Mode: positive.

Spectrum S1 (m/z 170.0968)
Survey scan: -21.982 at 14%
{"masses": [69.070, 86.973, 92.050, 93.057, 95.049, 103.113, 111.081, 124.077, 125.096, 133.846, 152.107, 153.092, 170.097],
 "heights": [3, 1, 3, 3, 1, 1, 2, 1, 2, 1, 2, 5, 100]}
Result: Ion formula C12H12N+; adduct and structure open. Elutes at 192 s. Energy setting: 30.

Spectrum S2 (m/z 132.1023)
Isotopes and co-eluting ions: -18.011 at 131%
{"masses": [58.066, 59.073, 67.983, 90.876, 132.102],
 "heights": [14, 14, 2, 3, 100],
 "annotation": ["C3H8N+ (C3H6O2 lost)", "", "", "", "C6H14NO2+ (precursor)"]}
Result: Likely formula C6H13NO2 ([M+H]+, ion C6H14NO2+). Confidence 0.89. Elutes at 192 s. Energy setting: 30.
Structure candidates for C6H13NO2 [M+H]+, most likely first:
  0.25 Alanine betaine, CC(C(=O)[O-])[N+](C)(C)C
  0.75 other

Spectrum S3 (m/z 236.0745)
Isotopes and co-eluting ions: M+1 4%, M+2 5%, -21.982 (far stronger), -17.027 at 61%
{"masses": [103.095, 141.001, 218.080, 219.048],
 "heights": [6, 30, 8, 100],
 "annotation": ["", "C6H5O2S+ (C6H9N lost)", "", "C12H11O2S+ (NH3 lost)"]}
Result: Best ion formula, uncertain: C12H14NO2S+. Confidence 0.88. Elutes at 193 s. Energy setting: 30.

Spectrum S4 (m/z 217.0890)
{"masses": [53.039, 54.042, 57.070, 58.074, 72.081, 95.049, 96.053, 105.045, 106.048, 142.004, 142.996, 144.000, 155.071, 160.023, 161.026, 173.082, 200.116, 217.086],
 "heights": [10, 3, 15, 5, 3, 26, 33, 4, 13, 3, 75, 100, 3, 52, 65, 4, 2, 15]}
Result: Probably not a sample metabolite as such: magnesium adduct ion, MgC4H16N3O4Na+. Confidence 0.55. Elutes at 193 s. Energy setting: 30.

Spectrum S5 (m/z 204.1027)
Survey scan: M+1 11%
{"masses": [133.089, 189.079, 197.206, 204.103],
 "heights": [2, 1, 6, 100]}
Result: Ion formula C12H14NO2+; adduct and structure open. A better scan would help confirm this. Elutes at 194 s. Energy setting: 30.

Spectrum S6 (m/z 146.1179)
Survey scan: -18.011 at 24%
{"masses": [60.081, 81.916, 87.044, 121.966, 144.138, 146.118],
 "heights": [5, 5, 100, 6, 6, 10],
 "annotation": ["C3H10N+ protonated trimethylamine", "", "C4H7O2+ from *CCOC(C)=O", "", "", "C7H16NO2+ (precursor)"]}
Result: Likely Acetylcholine, CC(=O)OCC[N+](C)(C)C (C7H16NO2, [M]+). Likely class: Organonitrogen compounds. Confidence 0.81. Elutes at 195 s. Energy setting: 30.
Structure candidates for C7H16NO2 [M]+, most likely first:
  0.81 Acetylcholine, CC(=O)OCC[N+](C)(C)C
  0.19 other

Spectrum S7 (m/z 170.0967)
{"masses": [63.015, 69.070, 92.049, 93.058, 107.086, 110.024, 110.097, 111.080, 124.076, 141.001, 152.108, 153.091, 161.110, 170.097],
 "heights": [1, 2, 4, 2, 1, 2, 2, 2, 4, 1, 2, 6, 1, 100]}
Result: Ion formula C12H12N+; adduct and structure open. Elutes at 195 s. Energy setting: 30.

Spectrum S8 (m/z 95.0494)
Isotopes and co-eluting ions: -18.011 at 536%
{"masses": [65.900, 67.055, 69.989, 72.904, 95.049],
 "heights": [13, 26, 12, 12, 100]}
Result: Best ion formula, uncertain: C6H7O+. Elutes at 196 s. Energy setting: 30.

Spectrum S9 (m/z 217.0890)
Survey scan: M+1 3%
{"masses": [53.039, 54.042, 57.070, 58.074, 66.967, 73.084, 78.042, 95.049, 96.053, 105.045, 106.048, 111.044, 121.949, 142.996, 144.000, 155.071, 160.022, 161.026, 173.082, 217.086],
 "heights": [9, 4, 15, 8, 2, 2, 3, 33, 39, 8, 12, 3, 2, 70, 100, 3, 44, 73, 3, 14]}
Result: Probably not a sample metabolite as such: magnesium adduct ion, MgC4H16N3O4Na+. Confidence 0.55. Elutes at 196 s. Energy setting: 30.

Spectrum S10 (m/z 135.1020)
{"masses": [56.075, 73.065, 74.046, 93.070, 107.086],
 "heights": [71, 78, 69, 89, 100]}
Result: Best ion formula, uncertain: C6H15O3+. Much of the strong signal is not assigned to this ion. Elutes at 196 s. Energy setting: 30.

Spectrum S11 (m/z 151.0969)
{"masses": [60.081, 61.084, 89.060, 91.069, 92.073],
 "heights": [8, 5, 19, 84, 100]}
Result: Ion formula C6H15O4+; adduct and structure open. Much of the strong signal is not assigned to this ion. The spectrum may be mixed. Elutes at 197 s. Energy setting: 30.

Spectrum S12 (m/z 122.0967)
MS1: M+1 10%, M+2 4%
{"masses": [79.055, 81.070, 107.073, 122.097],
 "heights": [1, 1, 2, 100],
 "annotation": ["C6H7+ (C2H5N lost)", "C6H9+ (C2H3N lost)", "C7H9N+•", "C8H12N+ (precursor)"]}
Result: Likely formula C8H11N ([M+H]+, ion C8H12N+). Confidence 0.88. Elutes at 198 s. Energy setting: 30.
Structure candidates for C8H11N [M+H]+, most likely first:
  0.37 2,4,6-Trimethylpyridine, Cc1cc(C)nc(C)c1
  0.13 2,4-Dimethylaniline, Cc1ccc(N)c(C)c1
  0.10 3,5-Xylidine, Cc1cc(C)cc(N)c1
  0.40 other

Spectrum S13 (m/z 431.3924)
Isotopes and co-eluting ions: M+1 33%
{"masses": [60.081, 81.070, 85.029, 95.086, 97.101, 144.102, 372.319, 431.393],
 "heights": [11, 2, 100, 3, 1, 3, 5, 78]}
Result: Low-mass fragments fit 85.029 C4H5O2+, 60.081 C3H10N+. Commonly read as 85.029 (the acylcarnitine marker), though other structures fit. Formula: undetermined. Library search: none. Elutes at 198 s. Energy setting: 30.

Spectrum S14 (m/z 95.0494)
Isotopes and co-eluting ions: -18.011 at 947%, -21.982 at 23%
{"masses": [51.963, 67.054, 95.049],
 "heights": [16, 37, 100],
 "annotation": ["", "C5H7+ (CO lost)", "C6H7O+ (precursor)"]}
Result: Ion formula C6H7O+; adduct and structure open. A better scan would help confirm this. Confidence 0.98. Elutes at 199 s. Energy setting: 30.

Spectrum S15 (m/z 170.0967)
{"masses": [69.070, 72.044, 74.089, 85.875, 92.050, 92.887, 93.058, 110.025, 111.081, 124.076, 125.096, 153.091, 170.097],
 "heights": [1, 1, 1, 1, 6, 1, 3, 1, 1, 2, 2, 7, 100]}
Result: Ion formula C12H12N+; adduct and structure open. Elutes at 199 s. Energy setting: 30.

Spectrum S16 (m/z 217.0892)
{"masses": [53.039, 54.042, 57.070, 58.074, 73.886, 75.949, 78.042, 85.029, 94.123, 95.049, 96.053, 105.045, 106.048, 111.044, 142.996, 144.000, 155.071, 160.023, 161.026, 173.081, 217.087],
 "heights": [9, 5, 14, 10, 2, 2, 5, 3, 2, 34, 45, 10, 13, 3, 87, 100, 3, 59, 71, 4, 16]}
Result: Probably not a sample metabolite as such: magnesium adduct ion, MgC4H16N3O4Na+. Confidence 0.55. Elutes at 199 s. Energy setting: 30.

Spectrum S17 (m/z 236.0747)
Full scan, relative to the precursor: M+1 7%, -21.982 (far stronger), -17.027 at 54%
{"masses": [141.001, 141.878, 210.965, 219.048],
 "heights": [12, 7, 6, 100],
 "annotation": ["C6H5O2S+ (C6H9N lost)", "", "", "C12H11O2S+ (NH3 lost)"]}
Result: Best ion formula, uncertain: C12H14NO2S+. Confidence 0.80. Elutes at 200 s. Energy setting: 30.

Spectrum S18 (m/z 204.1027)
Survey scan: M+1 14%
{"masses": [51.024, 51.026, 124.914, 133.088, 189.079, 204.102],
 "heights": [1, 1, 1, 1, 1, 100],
 "annotation": ["C4H3+ (C8H11NO2 lost)", "", "", "", "C11H11NO2+•", "C12H14NO2+ (precursor)"]}
Result: Ion formula C12H14NO2+; adduct and structure open. A better scan would help confirm this. Confidence 0.98. Elutes at 201 s. Energy setting: 30.
Structure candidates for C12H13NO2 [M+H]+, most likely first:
  0.31 7-(Dimethylamino)-4-methylcoumarin, Cc1cc(=O)oc2cc(N(C)C)ccc12
  0.03 3,6-dimethyl-7-(methylamino)chromen-2-one, CNc1cc2oc(=O)c(C)cc2cc1C
  0.66 other

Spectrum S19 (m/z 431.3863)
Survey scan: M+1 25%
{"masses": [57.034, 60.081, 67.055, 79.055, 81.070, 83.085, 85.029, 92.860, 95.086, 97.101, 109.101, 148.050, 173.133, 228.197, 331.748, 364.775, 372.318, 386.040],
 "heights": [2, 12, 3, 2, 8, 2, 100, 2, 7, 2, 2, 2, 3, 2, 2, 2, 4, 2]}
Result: Low-mass fragments fit 95.086 C7H11+, 85.029 C4H5O2+, 81.070 C6H9+, 60.081 C3H10N+. Commonly read as 85.029 (the acylcarnitine marker), though other structures fit. Formula candidates: C24H51N2O4+ 0.42. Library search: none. Elutes at 201 s. Energy setting: 30.

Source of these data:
Instrument: Thermo Q Exactive Plus Orbitrap
Method: HILIC, positive mode
Run type: pooled QC
This injection: material: Jejunum
Project: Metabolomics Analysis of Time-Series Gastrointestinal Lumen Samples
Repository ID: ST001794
